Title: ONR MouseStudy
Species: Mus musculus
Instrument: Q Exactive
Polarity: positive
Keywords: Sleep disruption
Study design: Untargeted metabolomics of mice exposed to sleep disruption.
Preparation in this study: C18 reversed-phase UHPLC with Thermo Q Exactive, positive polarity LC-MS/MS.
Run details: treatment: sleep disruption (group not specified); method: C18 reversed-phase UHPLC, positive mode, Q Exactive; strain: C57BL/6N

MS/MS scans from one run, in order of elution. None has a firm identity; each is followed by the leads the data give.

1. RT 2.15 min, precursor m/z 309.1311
{"ms2": [[81.070,0.03,"C6H9+"],[85.029,0.02,"C4H5O2+"],[85.065,0.01,"C5H9O+"],[137.060,0.16,"C8H9O2+ loss of C6H13NaO4"],[143.094,0.02],[147.045,0.02,"C9H7O2+ loss of C5H15NaO4"],[151.039,0.02,"C8H7O3+ loss of C6H15NaO3"],[155.070,0.06,"C8H11O3+ loss of C6H11NaO3"],[173.081,0.14,"C8H13O4+ loss of C6H9NaO2"],[202.108,0.02],[204.076,0.13,"C10H13NaO3+•"],[205.086,0.02,"C12H13O3+ loss of C2H9NaO3"],[221.080,0.02],[225.080,0.02],[243.090,0.02],[251.060,0.02],[263.056,0.06],[277.104,0.32,"C13H18NaO5+ loss of CH4O"],[278.108,0.07],[281.067,0.08],[291.124,0.01],[309.131,1.00,"C14H22NaO6+ (precursor)"]]}
ID: Best ion formula, uncertain: C14H22NaO6+.

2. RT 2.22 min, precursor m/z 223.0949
{"ms2": [[58.066,0.31],[79.054,0.23,"C6H7+ loss of C4H9NaO4"],[81.070,0.10,"C6H9+ loss of C4H7NaO4"],[87.044,0.93,"C4H7O2+ loss of C6H9NaO2"],[91.054,0.16,"C7H7+ loss of C3H9NaO4"],[93.070,0.40,"C7H9+ loss of C3H7NaO4"],[95.086,0.22,"C7H11+ loss of C3H5NaO4"],[97.065,0.14,"C6H9O+ loss of C4H7NaO3"],[105.070,0.16,"C8H9+ loss of C2H7NaO4"],[119.049,0.28,"C8H7O+ loss of C2H9NaO3"],[121.065,0.29,"C8H9O+ loss of C2H7NaO3"],[123.080,0.40,"C8H11O+ loss of C2H5NaO3"],[125.060,0.16,"C7H9O2+ loss of C3H7NaO2"],[155.975,0.13],[159.080,0.20],[163.039,0.10],[165.055,0.43],[177.091,0.11],[178.123,0.19],[187.076,0.14],[205.086,0.15],[223.095,1.00,"C10H16NaO4+ (precursor)"]]}
ID: Best ion formula, uncertain: C10H16NaO4+. Another ion of the same compound would help confirm this.

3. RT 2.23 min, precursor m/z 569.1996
{"ms2": [[54.042,0.05],[75.044,0.08,"C3H7O2+"],[85.028,0.08,"C4H5O2+"],[91.926,0.09],[137.060,0.11,"C8H9O2+"],[147.044,0.31,"C9H7O2+"],[167.070,0.09,"C9H11O3+"],[175.037,0.91,"C8H8NaO3+"],[175.075,0.11,"C11H11O2+"],[176.040,0.06],[247.848,0.07],[353.155,0.07],[383.996,0.07],[424.268,0.09],[532.420,0.08],[569.202,1.00,"C28H34NaO11+ (precursor)"]]}
ID: Ion C28H34NaO11+, likely [M+Na]+ of C28H34O11; structure open. A better scan would help confirm this.

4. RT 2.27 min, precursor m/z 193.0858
{"ms2": [[55.018,0.05,"C3H3O+ loss of C8H10O2"],[55.055,0.29,"C4H7+ loss of C7H6O3"],[56.965,0.05],[58.066,0.12],[69.070,0.19,"C5H9+ loss of C6H4O3"],[83.086,1.00],[93.070,0.05,"C7H9+ loss of C4H4O3"],[105.070,0.29,"C8H9+ loss of C3H4O3"],[111.080,0.38,"C7H11O+ loss of C4H2O2"],[125.036,0.05],[129.091,0.09],[133.065,0.37,"C9H9O+ loss of C2H4O2"],[135.044,0.35,"C8H7O2+ loss of C3H6O"],[139.075,0.05,"C8H11O2+ loss of C3H2O"],[157.086,0.14],[161.060,0.59,"C10H9O2+ loss of CH4O"],[162.063,0.07],[171.033,0.05],[175.027,0.08],[175.097,0.34],[176.100,0.04],[193.086,0.13,"C11H13O3+ (precursor)"]]}
ID: Composition C11H13O3+; not identified further.

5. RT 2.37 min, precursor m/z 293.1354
{"ms2": [[55.055,0.01,"C4H7+"],[67.055,0.01,"C5H7+"],[79.054,0.01,"C6H7+"],[81.070,0.02,"C6H9+"],[91.054,0.01,"C7H7+"],[93.070,0.01,"C7H9+"],[95.086,0.01,"C7H11+ loss of C7H11NaO5"],[96.044,0.01],[105.070,0.01,"C8H9+ loss of C6H13NaO5"],[107.085,0.01,"C8H11+ loss of C6H11NaO5"],[109.101,0.01,"C8H13+ loss of C6H9NaO5"],[119.085,0.01,"C9H11+ loss of C5H11NaO5"],[120.987,0.01],[125.096,0.05,"C8H13O+ loss of C6H9NaO4"],[131.049,0.02,"C9H7O+ loss of C5H15NaO4"],[189.112,0.01,"C9H17O4+ loss of C5H5NaO"],[202.108,0.01],[213.112,0.06,"C11H17O4+ loss of C3H5NaO"],[217.080,0.01],[275.125,0.02,"C14H20NaO4+ loss of H2O"],[276.159,0.04],[293.135,1.00,"C14H22NaO5+ (precursor)"]]}
ID: Best ion formula, uncertain: C14H22NaO5+.

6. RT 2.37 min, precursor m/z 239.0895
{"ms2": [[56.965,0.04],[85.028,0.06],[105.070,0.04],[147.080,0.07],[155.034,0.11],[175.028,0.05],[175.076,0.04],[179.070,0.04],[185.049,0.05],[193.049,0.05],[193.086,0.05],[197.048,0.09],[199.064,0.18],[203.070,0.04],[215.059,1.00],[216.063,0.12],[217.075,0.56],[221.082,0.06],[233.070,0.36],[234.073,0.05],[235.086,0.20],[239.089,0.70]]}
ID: Best ion formula, uncertain: C10H16NaO5+. A better scan would help confirm this. Much of the strong signal is not assigned to this ion.

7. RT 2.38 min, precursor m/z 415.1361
{"ms2": [[85.028,0.02,"C4H5O2+"],[106.028,0.01],[107.049,0.01,"C7H7O+"],[133.086,0.02,"C6H13O3+"],[137.060,0.02,"C8H9O2+"],[140.068,0.12],[167.070,0.09,"C9H11O3+"],[181.050,0.01,"C9H9O4+"],[201.054,0.02,"C12H9O3+"],[218.054,0.03],[248.065,0.09],[385.126,0.14,"C21H21O7+ loss of CH2O"],[415.137,1.00,"C22H23O8+ (precursor)"]]}
ID: Best ion formula, uncertain: C22H23O8+. Another ion of the same compound would help confirm this.

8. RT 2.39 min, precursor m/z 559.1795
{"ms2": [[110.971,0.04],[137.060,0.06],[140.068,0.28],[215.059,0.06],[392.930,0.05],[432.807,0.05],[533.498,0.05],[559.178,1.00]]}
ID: Composition C26H32NaO12+; not identified further. A better scan would help confirm this.

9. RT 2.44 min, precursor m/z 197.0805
{"ms2": [[91.054,0.06,"C7H7+ loss of C3H6O4"],[93.070,0.04],[95.049,0.03],[105.070,0.04],[109.065,0.07,"C7H9O+ loss of C3H4O3"],[123.044,0.09,"C7H7O2+ loss of C3H6O2"],[133.101,0.06],[137.060,0.16,"C8H9O2+ loss of C2H4O2"],[140.047,0.49,"C7H8O3+•"],[141.050,0.04],[155.070,1.00,"C8H11O3+ loss of C2H2O"],[156.073,0.10],[161.096,0.03],[165.055,0.08,"C9H9O3+ loss of CH4O"],[173.081,0.04],[179.106,0.05],[181.050,0.04],[197.081,0.27,"C10H13O4+ (precursor)"]]}
ID: [M+H]+ of C10H12O4; best candidate, uncertain: 3',5'-Dimethoxy-4'-hydroxyacetophenone, COc1cc(C(C)=O)cc(OC)c1O. Class: Organooxygen compounds.
Candidates for C10H12O4 [M+H]+, with the chance of each: 52% 3',5'-Dimethoxy-4'-hydroxyacetophenone, COc1cc(C(C)=O)cc(OC)c1O | 3% 1-(3-hydroxy-4,5-dimethoxyphenyl)ethanone, COc1cc(C(C)=O)cc(O)c1OC | 45% none of these

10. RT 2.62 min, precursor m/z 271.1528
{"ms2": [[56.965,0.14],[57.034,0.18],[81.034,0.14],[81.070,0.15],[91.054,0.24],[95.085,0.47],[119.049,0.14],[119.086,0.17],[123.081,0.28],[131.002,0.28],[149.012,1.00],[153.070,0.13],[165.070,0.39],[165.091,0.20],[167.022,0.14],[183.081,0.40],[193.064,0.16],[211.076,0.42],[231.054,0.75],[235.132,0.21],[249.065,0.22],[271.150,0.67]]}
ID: Neutral losses: 2 H2O to 235.132. Small ions: 119.086 C9H11+, 95.085 C7H11+, 91.054 C7H7+, 81.070 C6H9+, 57.034 C3H5O+. No formula scored well. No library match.

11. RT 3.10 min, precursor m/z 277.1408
{"ms2": [[81.070,0.07,"C6H9+ loss of C8H13NaO4"],[85.028,0.05,"C4H5O2+ loss of C10H17NaO2"],[93.070,0.05,"C7H9+ loss of C7H13NaO4"],[95.085,0.09,"C7H11+ loss of C7H11NaO4"],[99.080,0.04,"C6H11O+ loss of C8H11NaO3"],[105.070,0.05,"C8H9+ loss of C6H13NaO4"],[107.049,0.02,"C7H7O+ loss of C7H15NaO3"],[107.085,0.05,"C8H11+ loss of C6H11NaO4"],[109.101,0.04,"C8H13+ loss of C6H9NaO4"],[119.085,0.05,"C9H11+ loss of C5H11NaO4"],[133.101,0.03,"C10H13+ loss of C4H9NaO4"],[159.117,0.13,"C12H15+ loss of C2H7NaO4"],[163.148,0.05,"C12H19+ loss of C2H3NaO4"],[171.117,0.02,"C13H15+ loss of CH7NaO4"],[178.062,0.06],[178.086,0.05],[193.085,0.07,"C11H13O3+ loss of C3H9NaO"],[203.106,0.10,"C13H15O2+ loss of CH7NaO2"],[231.137,0.05,"C13H20NaO2+ loss of CH2O2"],[259.131,0.32,"C14H20NaO3+ loss of H2O"],[260.133,0.08],[277.140,1.00,"C14H22NaO4+ (precursor)"]]}
ID: Best ion formula, uncertain: C14H22NaO4+.

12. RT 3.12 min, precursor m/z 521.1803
{"ms2": [[121.028,1.00,"C7H5O2+"],[122.032,0.06],[229.086,0.05,"C14H13O3+"],[291.101,0.04],[323.127,0.03],[351.123,0.11,"C21H19O5+ loss of C8H10O4"],[352.128,0.04],[368.125,0.03],[383.149,0.21,"C22H23O6+ loss of C7H6O3"],[384.153,0.06]]}
ID: Composition C29H29O9+; not identified further. A better scan would help confirm this.

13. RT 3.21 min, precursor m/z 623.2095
{"ms2": [[71.050,0.03,"C4H7O+"],[137.060,0.13,"C8H9O2+"],[167.071,0.09,"C9H11O3+"],[175.036,0.10,"C8H8NaO3+"],[181.049,0.09,"C9H9O4+"],[189.052,0.05,"C9H10NaO3+"],[205.047,0.30,"C9H10NaO4+"],[206.051,0.13],[230.055,0.05,"C11H11NaO4+•"],[231.063,0.03,"C11H12NaO4+"],[241.047,0.05,"C12H10NaO4+"],[256.071,0.14,"C13H13NaO4+•"],[257.079,0.14],[387.143,0.03],[409.124,0.21,"C21H22NaO7+"],[410.133,0.04,"C21H23NaO7+•"],[411.107,0.04],[426.127,0.30,"C21H23NaO8+•"],[427.135,0.10,"C21H24NaO8+ loss of C10H12O4"],[605.197,0.12,"C31H34NaO11+ loss of H2O"],[606.203,0.04],[623.210,1.00,"C31H36NaO12+ (precursor)"]]}
ID: Ion C31H36NaO12+, likely [M+Na]+ of C31H36O12; structure open.

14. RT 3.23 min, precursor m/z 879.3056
{"ms2": [[137.060,0.12,"C8H9O2+"],[165.055,0.10,"C9H9O3+"],[167.071,0.08,"C9H11O3+"],[175.036,0.12,"C8H8NaO3+"],[177.054,0.09,"C10H9O3+"],[205.047,1.00,"C9H10NaO4+"],[206.050,0.11],[439.137,0.08],[441.149,0.04],[471.160,0.03],[607.209,0.03]]}
ID: Best ion formula, uncertain: C43H52NaO18+.

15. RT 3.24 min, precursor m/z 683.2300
{"ms2": [[137.060,0.08,"C8H9O2+"],[167.070,0.06,"C9H11O3+"],[203.069,0.04],[205.047,1.00,"C9H10NaO4+"],[206.050,0.09],[230.055,0.09],[232.069,0.06],[249.073,0.10,"C11H14NaO5+"],[279.157,0.20],[297.167,0.35,"C14H26NaO5+"],[456.137,0.08],[459.160,0.03],[683.235,0.21,"C33H40NaO14+ (precursor)"]]}
ID: Ion C33H40NaO14+, likely [M+Na]+ of C33H40O14; structure open. Class: Furanoid lignans. A better scan would help confirm this.

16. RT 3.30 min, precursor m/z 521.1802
{"ms2": [[107.049,0.10,"C7H7O+"],[121.028,0.75,"C7H5O2+"],[137.060,0.06,"C8H9O2+"],[167.070,0.21,"C9H11O3+"],[201.091,0.07,"C13H13O2+"],[229.086,0.18,"C14H13O3+"],[231.102,0.11,"C14H15O3+"],[248.083,0.05],[263.106,0.09,"C18H15O2+"],[276.078,0.05],[291.101,0.14,"C19H15O3+"],[308.104,0.08],[319.096,0.08,"C20H15O4+"],[323.127,0.11,"C20H19O4+ loss of C9H10O5"],[336.099,0.06],[337.106,0.06,"C20H17O5+ loss of C9H12O4"],[351.122,0.16,"C21H19O5+ loss of C8H10O4"],[352.129,0.06],[353.101,0.08,"C20H17O6+ loss of C9H12O3"],[368.126,0.19,"C21H20O6+•"],[383.149,1.00,"C22H23O6+ loss of C7H6O3"],[384.152,0.25]]}
ID: Ion C29H29O9+, likely [M+H]+ of C29H28O9; structure open.

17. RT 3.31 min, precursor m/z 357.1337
{"ms2": [[95.049,0.36,"C6H7O+"],[95.085,0.22,"C7H11+"],[113.060,0.65,"C6H9O2+"],[121.029,0.35,"C7H5O2+"],[131.049,0.21,"C9H7O+"],[137.060,0.76,"C8H9O2+"],[151.075,0.26,"C9H11O2+"],[161.060,0.55,"C10H9O2+ loss of C10H12O4"],[165.054,0.22,"C9H9O3+ loss of C11H12O3"],[175.075,0.63,"C11H11O2+ loss of C9H10O4"],[203.070,0.25,"C12H11O3+ loss of C8H10O3"],[227.128,0.26],[247.097,0.28,"C14H15O4+ loss of C6H6O2"],[253.085,0.24,"C16H13O3+ loss of C4H8O3"],[289.085,0.22,"C19H13O3+ loss of CH8O3"],[297.110,0.35],[307.095,0.38,"C19H15O4+ loss of CH6O2"],[325.106,1.00,"C19H17O5+ loss of CH4O"],[326.110,0.26],[327.123,0.26,"C19H19O5+ loss of CH2O"],[339.086,0.26],[357.133,0.62,"C20H21O6+ (precursor)"]]}
ID: Best ion formula, uncertain: C20H21O6+.

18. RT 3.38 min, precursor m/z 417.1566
{"ms2": [[107.049,0.06,"C7H7O+"],[125.096,0.04],[137.060,0.05,"C8H9O2+"],[145.065,0.04],[161.060,0.03],[167.070,1.00,"C9H11O3+"],[168.074,0.09],[173.060,0.18,"C11H9O2+"],[181.049,0.27,"C9H9O4+"],[182.053,0.04],[191.070,0.11,"C11H11O3+"],[205.086,0.05,"C12H13O3+"],[207.029,0.03],[233.081,0.09,"C13H13O4+ loss of C9H12O4"],[235.097,0.06,"C13H15O4+ loss of C9H10O4"],[387.144,0.06,"C21H23O7+ loss of CH2O"],[417.155,0.15,"C22H25O8+ (precursor)"]]}
ID: [M+H-H2O]+ of C22H26O9; best candidate, uncertain: Ciwujiatone, COc1cc(C(=O)C2COC(c3cc(OC)c(O)c(OC)c3)C2CO)cc(OC)c1O. Class: Furanoid lignans.
Candidates for C22H26O9 [M+H-H2O]+, with the chance of each: 56% Ciwujiatone, COc1cc(C(=O)C2COC(c3cc(OC)c(O)c(OC)c3)C2CO)cc(OC)c1O | 3% COc1cc(C2OCC3C2COC3(O)c2cc(OC)c(O)c(OC)c2)cc(OC)c1O (in silico) | 41% none of these

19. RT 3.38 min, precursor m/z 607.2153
{"ms2": [[137.060,0.04,"C8H9O2+"],[189.052,1.00,"C9H10NaO3+"],[190.056,0.09],[232.071,0.05],[395.108,0.05,"C20H20NaO7+"],[410.134,0.30],[411.137,0.10],[412.150,0.06],[413.157,0.06],[607.215,0.52,"C31H36NaO11+ (precursor)"]]}
ID: Best ion formula, uncertain: C31H36NaO11+. A better scan would help confirm this.
Candidates for C31H36O11 [M+Na]+, with the chance of each: 7% Hedyotol C, COc1cc(C(O)C(CO)Oc2c(OC)cc(C3OCC4C(c5ccc(O)c(OC)c5)OCC34)cc2OC)ccc1O | 5% Ficusesquilignan A, COc1cc(C(O)C(CO)Oc2ccc(C3OCC4C(c5cc(OC)c(O)c(OC)c5)OCC34)cc2OC)ccc1O | 3% COc1cc(C(O)C(CO)Oc2cc(C3OCC4C(c5cc(CO)c(O)c(CO)c5)OCC34)ccc2OC)ccc1O | 3% COc1cc(C2OCC3C(c4cc(OC)c(OC(CO)C(O)c5cccc(O)c5OC)c(OC)c4)OCC23)ccc1O | 82% none of these

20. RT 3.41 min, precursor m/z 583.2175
{"ms2": [[93.034,0.06,"C6H5O+"],[111.044,0.14,"C6H7O2+"],[121.028,0.12,"C7H5O2+"],[125.060,0.13,"C7H9O2+"],[137.060,0.09,"C8H9O2+"],[151.039,0.28,"C8H7O3+"],[153.055,1.00,"C8H9O3+"],[154.058,0.08],[161.060,0.06,"C10H9O2+"],[167.070,0.12,"C9H11O3+"],[175.075,0.05,"C11H11O2+"],[217.082,0.10],[247.097,0.11,"C14H15O4+"],[253.086,0.06,"C16H13O3+"],[297.111,0.08,"C18H17O4+"],[307.096,0.08,"C19H15O4+"],[325.107,0.50,"C19H17O5+"],[326.110,0.12],[339.123,0.20,"C20H19O5+"],[340.127,0.06],[357.133,0.36,"C20H21O6+"],[358.137,0.07]]}
ID: Best ion formula, uncertain: C31H35O11+.

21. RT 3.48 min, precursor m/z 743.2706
{"ms2": [[111.044,0.15,"C6H7O2+"],[121.028,0.23,"C7H5O2+"],[125.060,0.11,"C7H9O2+"],[137.060,0.30,"C8H9O2+"],[153.055,0.96,"C8H9O3+"],[167.070,0.13,"C9H11O3+"],[245.081,0.19,"C14H13O4+"],[249.091,0.09,"C17H13O2+"],[267.101,0.14,"C17H15O3+"],[277.085,0.09,"C18H13O3+"],[295.096,0.26,"C18H15O4+"],[307.095,0.08,"C19H15O4+"],[309.111,0.08,"C19H17O4+"],[323.091,1.00,"C19H15O5+"],[324.095,0.21],[327.122,0.19,"C19H19O5+"],[337.107,0.09,"C20H17O5+"],[339.122,0.12,"C20H19O5+"],[340.129,0.12,"C20H20O5+•"],[355.118,0.72,"C20H19O6+"],[356.121,0.14],[357.133,0.10,"C20H21O6+"]]}
ID: Best ion formula, uncertain: C41H43O13+. Another ion of the same compound would help confirm this.

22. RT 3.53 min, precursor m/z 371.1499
{"ms2": [[55.018,0.34,"C3H3O+"],[137.060,0.93,"C8H9O2+"],[161.060,0.30,"C10H9O2+"],[167.070,0.64,"C9H11O3+"],[187.075,0.33,"C12H11O2+ loss of C9H12O4"],[189.054,0.50,"C11H9O3+ loss of C10H14O3"],[217.086,0.91,"C13H13O3+ loss of C8H10O3"],[247.096,0.25,"C14H15O4+ loss of C7H8O2"],[253.086,0.27,"C16H13O3+ loss of C5H10O3"],[263.070,0.31],[281.080,0.37,"C17H13O4+ loss of C4H10O2"],[285.075,0.25,"C16H13O5+ loss of C5H10O"],[293.080,0.25,"C18H13O4+ loss of C3H10O2"],[295.096,0.27,"C18H15O4+ loss of C3H8O2"],[300.098,0.47,"C17H16O5+•"],[309.075,0.45,"C18H13O5+ loss of C3H10O"],[313.106,0.28,"C18H17O5+ loss of C3H6O"],[321.111,0.26,"C20H17O4+ loss of CH6O2"],[323.091,0.56,"C19H15O5+ loss of C2H8O"],[341.102,1.00,"C19H17O6+ loss of C2H6"],[342.106,0.26],[353.139,0.39,"C21H21O5+ loss of H2O"]]}
ID: Best ion formula, uncertain: C21H23O6+.
